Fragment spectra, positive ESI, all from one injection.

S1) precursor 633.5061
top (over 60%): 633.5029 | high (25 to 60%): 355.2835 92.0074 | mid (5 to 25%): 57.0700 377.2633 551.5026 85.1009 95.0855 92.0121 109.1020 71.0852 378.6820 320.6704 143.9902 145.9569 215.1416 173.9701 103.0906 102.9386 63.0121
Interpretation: Composition C37H70NaO6+; not identified further. A better scan would help confirm this. RT = 22.0 min Energy setting: 30.

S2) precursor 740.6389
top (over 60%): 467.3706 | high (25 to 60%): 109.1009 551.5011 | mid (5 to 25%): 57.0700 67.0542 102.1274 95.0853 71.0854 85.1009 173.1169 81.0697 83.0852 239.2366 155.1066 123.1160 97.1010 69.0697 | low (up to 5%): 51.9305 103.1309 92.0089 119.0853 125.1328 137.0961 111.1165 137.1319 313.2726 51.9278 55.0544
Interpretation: Best ion formula, uncertain: C44H86NO7+. RT = 22.0 min Energy setting: 30.
Peak assignments: 57.0700 C4H9+ | 67.0542 C5H7+ | 69.0697 C5H9+ | 71.0854 C5H11+ | 81.0697 C6H9+ | 83.0852 C6H11+ | 85.1009 C6H13+ | 95.0853 C7H11+ | 97.1010 C7H13+ | 109.1009 C8H13+ | 123.1160 C9H15+ | 155.1066 C9H15O2+ | 173.1169 C9H17O3+ | 239.2366 C16H31O+ | 467.3706 C28H51O5+ | 551.5011 C35H67O4+

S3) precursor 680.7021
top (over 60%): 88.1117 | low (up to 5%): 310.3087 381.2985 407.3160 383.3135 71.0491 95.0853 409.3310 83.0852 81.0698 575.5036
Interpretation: Tentative formulas, best first: C43H90N3O2+, score 0.27. Fragments with one fitting formula: 88.1117 C5H14N+. RT = 22.1 min Energy setting: 30.

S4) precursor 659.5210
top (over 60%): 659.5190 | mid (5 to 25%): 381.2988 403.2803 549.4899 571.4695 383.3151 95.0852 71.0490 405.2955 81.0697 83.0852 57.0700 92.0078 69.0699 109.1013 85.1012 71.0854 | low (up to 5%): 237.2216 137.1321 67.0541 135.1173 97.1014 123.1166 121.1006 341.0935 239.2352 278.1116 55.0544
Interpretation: Best ion formula, uncertain: C39H72NaO6+. RT = 22.0 min Energy setting: 30.
Peak assignments: 55.0544 C4H7+ | 57.0700 C4H9+ | 67.0541 C5H7+ | 69.0699 C5H9+ | 71.0490 C4H7O+ | 71.0854 C5H11+ | 81.0697 C6H9+ | 83.0852 C6H11+ | 85.1012 C6H13+ | 95.0852 C7H11+ | 97.1014 C7H13+ | 109.1013 C8H13+ | 121.1006 C9H13+ | 123.1166 C9H15+ | 135.1173 C10H15+ | 137.1321 C10H17+ | 237.2216 C16H29O+ | 381.2988 C23H41O4+ | 383.3151 C23H43O4+ | 403.2803 C23H40NaO4+ | 405.2955 C23H42NaO4+ | 659.5190 C39H72NaO6+ (precursor)

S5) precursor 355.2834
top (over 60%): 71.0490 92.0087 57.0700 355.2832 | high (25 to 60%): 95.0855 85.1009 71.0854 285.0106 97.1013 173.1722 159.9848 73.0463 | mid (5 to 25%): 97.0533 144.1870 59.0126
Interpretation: Best ion formula, uncertain: C21H39O4+. Confidence 0.65. RT = 22.0 min Energy setting: 30.
Peak assignments: 57.0700 C4H9+ | 59.0126 C2H3O2+ | 71.0490 C4H7O+ | 71.0854 C5H11+ | 85.1009 C6H13+ | 95.0855 C7H11+ | 97.1013 C7H13+ | 355.2832 C21H39O4+ (precursor)

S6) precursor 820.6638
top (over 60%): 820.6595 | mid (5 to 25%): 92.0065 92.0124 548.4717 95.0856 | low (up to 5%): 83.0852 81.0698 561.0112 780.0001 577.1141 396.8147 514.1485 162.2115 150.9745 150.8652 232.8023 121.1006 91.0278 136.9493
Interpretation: Best ion formula, uncertain: C47H91NNaO8+. Another ion of the same compound would help confirm this. RT = 22.1 min Energy setting: 30.

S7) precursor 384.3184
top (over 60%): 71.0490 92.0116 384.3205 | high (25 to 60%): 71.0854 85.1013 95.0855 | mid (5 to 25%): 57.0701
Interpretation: Best ion formula, uncertain: C23H43O4+. What was isolated is the M+1 isotope of that ion. Confidence 0.69. RT = 22.0 min Energy setting: 30.

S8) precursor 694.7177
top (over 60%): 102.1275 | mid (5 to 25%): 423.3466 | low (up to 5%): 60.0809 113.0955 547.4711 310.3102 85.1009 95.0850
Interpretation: Tentative formulas, best first: C44H92N3O2+, score 0.70. Assuming C44H92N3O2+: peaks explained: 102.1275 C6H16N+, 60.0809 C3H10N+. RT = 22.1 min Energy setting: 30.

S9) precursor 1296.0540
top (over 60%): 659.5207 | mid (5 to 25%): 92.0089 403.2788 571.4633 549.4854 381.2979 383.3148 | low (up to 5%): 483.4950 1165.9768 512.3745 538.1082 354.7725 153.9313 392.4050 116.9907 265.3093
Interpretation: Composition C78H144NaO12+; not identified further. Another ion of the same compound would help confirm this. Some main peaks are unassigned, so the spectrum may be mixed. RT = 22.0 min Energy setting: 30.

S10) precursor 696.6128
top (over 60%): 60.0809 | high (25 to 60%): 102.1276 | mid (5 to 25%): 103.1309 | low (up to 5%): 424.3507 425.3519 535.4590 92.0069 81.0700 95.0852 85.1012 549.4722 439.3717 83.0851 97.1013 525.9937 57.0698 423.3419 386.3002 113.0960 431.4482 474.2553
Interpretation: Best ion formula, uncertain: C42H82NO6+. A better scan would help confirm this. Confidence 0.86. RT = 22.0 min Energy setting: 30.

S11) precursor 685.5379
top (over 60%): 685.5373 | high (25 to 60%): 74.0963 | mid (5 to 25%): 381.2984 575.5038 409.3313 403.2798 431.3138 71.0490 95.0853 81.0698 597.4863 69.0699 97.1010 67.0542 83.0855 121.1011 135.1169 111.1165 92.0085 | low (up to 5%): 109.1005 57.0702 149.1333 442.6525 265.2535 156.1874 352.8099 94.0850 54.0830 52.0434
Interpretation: Best ion formula, uncertain: C41H74NaO6+. Class: Glycerolipids. Confidence 0.89. RT = 22.0 min Energy setting: 30.
Peak assignments: 57.0702 C4H9+ | 67.0542 C5H7+ | 69.0699 C5H9+ | 71.0490 C4H7O+ | 81.0698 C6H9+ | 83.0855 C6H11+ | 95.0853 C7H11+ | 97.1010 C7H13+ | 109.1005 C8H13+ | 111.1165 C8H15+ | 121.1011 C9H13+ | 135.1169 C10H15+ | 381.2984 C23H41O4+ | 403.2798 C23H40NaO4+ | 409.3313 C25H45O4+ | 431.3138 C27H43O4+ | 575.5038 C37H67O4+ | 597.4863 C39H65O4+ (loss of C2H9NaO2) | 685.5373 C41H74NaO6+ (precursor)

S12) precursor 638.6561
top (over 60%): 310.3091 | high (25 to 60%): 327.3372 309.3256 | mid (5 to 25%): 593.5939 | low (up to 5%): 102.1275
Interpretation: Tentative formulas, best first: C40H84N3O2+, score 0.40. RT = 22.1 min Energy setting: 30.

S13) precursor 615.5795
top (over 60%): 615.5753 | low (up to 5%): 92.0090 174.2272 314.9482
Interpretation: Composition C38H76N2NaO2+; not identified further. Another ion of the same compound would help confirm this. RT = 22.1 min Energy setting: 30.

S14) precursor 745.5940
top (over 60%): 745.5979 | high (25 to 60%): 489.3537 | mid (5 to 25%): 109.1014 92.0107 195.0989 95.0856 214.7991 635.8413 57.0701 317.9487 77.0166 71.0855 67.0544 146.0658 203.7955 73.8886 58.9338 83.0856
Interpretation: Tentative formulas, best first: C44H82NaO7+, score 0.49; C41H81N2O9+, score 0.15. Fragments with one fitting formula: 109.1014 C8H13+, 95.0856 C7H11+, 83.0856 C6H11+, 71.0855 C5H11+, 67.0544 C5H7+, 57.0701 C4H9+. RT = 21.9 min Energy setting: 30.

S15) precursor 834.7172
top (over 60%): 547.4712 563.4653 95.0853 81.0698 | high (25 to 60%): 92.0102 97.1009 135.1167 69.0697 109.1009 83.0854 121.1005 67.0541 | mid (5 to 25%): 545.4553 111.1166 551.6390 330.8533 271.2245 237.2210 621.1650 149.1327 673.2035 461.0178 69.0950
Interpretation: Best ion formula, uncertain: C51H96NO7+. RT = 22.0 min Energy setting: 30.
Peak assignments: 67.0541 C5H7+ | 69.0697 C5H9+ | 81.0698 C6H9+ | 83.0854 C6H11+ | 95.0853 C7H11+ | 97.1009 C7H13+ | 109.1009 C8H13+ | 111.1166 C8H15+ | 121.1005 C9H13+ | 135.1167 C10H15+ | 149.1327 C11H17+ | 237.2210 C16H29O+ | 545.4553 C35H61O4+ | 547.4712 C35H63O4+ | 563.4653 C35H63O5+

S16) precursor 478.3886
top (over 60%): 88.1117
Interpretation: Best ion formula, uncertain: C29H52NO4+. Confidence 0.81. RT = 22.0 min Energy setting: 30.
Peak assignments: 88.1117 C5H14N+

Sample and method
Species: Mus musculus
Acquired on: Thermo Q Exactive Orbitrap
Sample: treatment: even-chain fatty acid mix (FA 16:0, FA 16:1(9Z)); strain: 3T3-L1; dose: 100 uM; material: differentiated adipocytes (cultured cells); time: 96 h; genotype: wild type
Dataset: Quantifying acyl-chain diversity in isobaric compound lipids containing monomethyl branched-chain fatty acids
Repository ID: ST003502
